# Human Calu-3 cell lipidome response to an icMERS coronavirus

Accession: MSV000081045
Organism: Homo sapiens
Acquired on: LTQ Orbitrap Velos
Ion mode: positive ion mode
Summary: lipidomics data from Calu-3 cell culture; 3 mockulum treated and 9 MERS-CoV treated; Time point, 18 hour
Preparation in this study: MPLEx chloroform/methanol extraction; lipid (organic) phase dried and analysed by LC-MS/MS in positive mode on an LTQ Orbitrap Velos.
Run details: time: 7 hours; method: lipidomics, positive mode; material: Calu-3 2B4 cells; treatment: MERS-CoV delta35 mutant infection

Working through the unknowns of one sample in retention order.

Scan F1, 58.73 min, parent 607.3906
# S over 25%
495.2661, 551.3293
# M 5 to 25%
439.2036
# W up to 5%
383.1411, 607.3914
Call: Ion C38H56O4P+, likely [M+H]+ of C38H55O4P; structure open. Estimated probability 0.88.
Peaks:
- 607.3914 C38H56O4P+ (precursor)
- 551.3293 C34H48O4P+
- 495.2661 C30H40O4P+
- 439.2036 C26H32O4P+
Possible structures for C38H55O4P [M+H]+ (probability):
- CC(C)(C)c1ccc(OP(=O)(Oc2ccc(C(C)(C)C)cc2C(C)(C)C)Oc2ccc(C(C)(C)C)cc2C(C)(C)C)cc1 (in silico), p=16%
- (2-tert-butylphenyl) bis(2,4-ditert-butylphenyl) phosphate, CC(C)(C)c1ccc(OP(=O)(Oc2ccccc2C(C)(C)C)Oc2ccc(C(C)(C)C)cc2C(C)(C)C)c(C(C)(C)C)c1, p=4%
- none of these, p=80%

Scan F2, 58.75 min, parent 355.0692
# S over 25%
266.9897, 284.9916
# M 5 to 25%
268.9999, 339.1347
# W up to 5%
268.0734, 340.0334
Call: Likely siloxane background ion. This scan alone may not settle the call. Estimated probability 0.93.

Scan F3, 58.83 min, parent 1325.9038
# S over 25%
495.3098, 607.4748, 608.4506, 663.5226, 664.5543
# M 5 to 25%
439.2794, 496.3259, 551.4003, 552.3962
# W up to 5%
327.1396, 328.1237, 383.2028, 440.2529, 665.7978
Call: Ion formula probably C84H127O8P2+. This ion alone may not settle the call. Much of the strong signal is not assigned to this ion.

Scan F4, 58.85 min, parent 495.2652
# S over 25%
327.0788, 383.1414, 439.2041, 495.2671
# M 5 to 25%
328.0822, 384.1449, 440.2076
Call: [M+H]+ of C30H39O4P; best candidate, uncertain: tris(4-tert-butylphenyl) phosphate, CC(C)(C)c1ccc(OP(=O)(Oc2ccc(C(C)(C)C)cc2)Oc2ccc(C(C)(C)C)cc2)cc1. Class: Organic phosphoric acids and derivatives. Estimated probability 0.54.
Peaks:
- 495.2671 C30H40O4P+ (precursor)
- 439.2041 C26H32O4P+
- 383.1414 C22H24O4P+
- 327.0788 C18H16O4P+
Possible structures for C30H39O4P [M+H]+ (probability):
- tris(4-tert-butylphenyl) phosphate, CC(C)(C)c1ccc(OP(=O)(Oc2ccc(C(C)(C)C)cc2)Oc2ccc(C(C)(C)C)cc2)cc1, p=54%
- Tris(tert-butylphenyl) phosphate, CC(C)(C)c1ccccc1OP(=O)(Oc1ccccc1C(C)(C)C)Oc1ccccc1C(C)(C)C, p=9%
- tris[4-(2-methylpropyl)phenyl] phosphate, CC(C)Cc1ccc(OP(=O)(Oc2ccc(CC(C)C)cc2)Oc2ccc(CC(C)C)cc2)cc1, p=6%
- none of these, p=31%

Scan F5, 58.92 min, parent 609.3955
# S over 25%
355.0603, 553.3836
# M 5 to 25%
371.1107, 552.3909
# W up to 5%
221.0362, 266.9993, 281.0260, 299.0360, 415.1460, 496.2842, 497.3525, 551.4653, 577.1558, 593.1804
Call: Likely siloxane background ion. This scan alone may not settle the call. Estimated probability 0.93.

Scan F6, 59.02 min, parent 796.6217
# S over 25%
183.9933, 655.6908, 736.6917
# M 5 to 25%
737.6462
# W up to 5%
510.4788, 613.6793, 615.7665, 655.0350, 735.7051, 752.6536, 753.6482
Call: Ion formula probably C46H87NO7P+. This scan alone may not settle the call. Much of the strong signal is not assigned to this ion.

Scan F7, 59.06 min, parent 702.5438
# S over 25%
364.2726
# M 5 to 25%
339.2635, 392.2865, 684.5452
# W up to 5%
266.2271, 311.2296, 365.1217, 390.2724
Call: Composition C39H77NO7P+; not identified further. This scan alone may not settle the call. Estimated probability 0.97.

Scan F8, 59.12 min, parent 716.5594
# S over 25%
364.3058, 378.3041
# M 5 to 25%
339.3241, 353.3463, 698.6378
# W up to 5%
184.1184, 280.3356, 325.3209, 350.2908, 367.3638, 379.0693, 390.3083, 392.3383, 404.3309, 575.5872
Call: Composition C40H79NO7P+; not identified further. This scan alone may not settle the call.

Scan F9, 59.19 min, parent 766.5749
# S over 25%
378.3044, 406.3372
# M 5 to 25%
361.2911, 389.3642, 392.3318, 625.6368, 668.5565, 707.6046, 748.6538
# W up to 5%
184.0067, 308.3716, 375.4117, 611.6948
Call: Ion formula probably C44H81NO7P+. This scan alone may not settle the call. Estimated probability 0.77.
Peaks:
- 392.3318 C28H42N+
- 389.3642 C26H47NO+•

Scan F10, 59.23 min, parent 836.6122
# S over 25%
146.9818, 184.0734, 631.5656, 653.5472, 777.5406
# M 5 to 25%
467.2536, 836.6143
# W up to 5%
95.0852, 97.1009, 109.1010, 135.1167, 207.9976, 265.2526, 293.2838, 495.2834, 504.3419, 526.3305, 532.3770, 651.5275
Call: Ion C46H88NNaO8P+, likely [M+Na]+ of C46H88NO8P; structure open. Class: Glycerophospholipids. This scan alone may not settle the call. Estimated probability 0.82.
Peaks:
- 836.6143 C46H88NNaO8P+ (precursor)
- 777.5406 C43H79NaO8P+
- 467.2536 C23H41NaO6P+
- 146.9818 C2H5NaO4P+

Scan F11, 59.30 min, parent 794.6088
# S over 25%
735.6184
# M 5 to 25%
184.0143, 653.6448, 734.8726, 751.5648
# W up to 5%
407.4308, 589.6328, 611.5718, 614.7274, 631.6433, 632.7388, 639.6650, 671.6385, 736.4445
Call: Ion formula probably C46H85NO7P+. This scan alone may not settle the call.

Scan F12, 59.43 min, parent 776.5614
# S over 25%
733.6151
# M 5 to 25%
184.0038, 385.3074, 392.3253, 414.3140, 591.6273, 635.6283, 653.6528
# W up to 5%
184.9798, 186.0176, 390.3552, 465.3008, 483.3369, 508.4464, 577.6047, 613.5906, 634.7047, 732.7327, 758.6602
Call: Ion formula probably C45H79NO7P+. This scan alone may not settle the call. Much of the strong signal is not assigned to this ion.

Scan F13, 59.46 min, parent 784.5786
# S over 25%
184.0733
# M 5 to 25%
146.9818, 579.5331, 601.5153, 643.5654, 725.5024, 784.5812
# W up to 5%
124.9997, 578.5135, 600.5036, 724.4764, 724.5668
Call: Ion formula probably C42H84NNaO8P+. This ion alone may not settle the call. Estimated probability 0.51.
Peaks:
- 784.5812 C42H84NNaO8P+ (precursor)
- 643.5654 C40H76NaO4+
- 601.5153 C37H70NaO4+
- 146.9818 C2H5NaO4P+

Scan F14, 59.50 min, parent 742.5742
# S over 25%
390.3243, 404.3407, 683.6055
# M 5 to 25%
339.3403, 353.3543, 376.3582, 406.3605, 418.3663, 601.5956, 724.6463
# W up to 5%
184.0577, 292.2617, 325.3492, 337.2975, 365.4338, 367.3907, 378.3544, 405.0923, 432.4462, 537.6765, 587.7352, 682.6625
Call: A weak lead: PC 34:1, C42H82NO8P, [M+H-H2O]+. Estimated probability 0.67.
Peaks:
- 418.3663 C27H48NO2+
- 376.3582 C25H46NO+

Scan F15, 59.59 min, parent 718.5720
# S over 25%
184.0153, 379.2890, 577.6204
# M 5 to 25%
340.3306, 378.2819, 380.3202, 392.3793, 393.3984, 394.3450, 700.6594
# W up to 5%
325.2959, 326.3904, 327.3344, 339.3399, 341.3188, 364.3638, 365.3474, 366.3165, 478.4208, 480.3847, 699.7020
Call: Ion formula probably C40H81NO7P+. This scan alone may not settle the call.
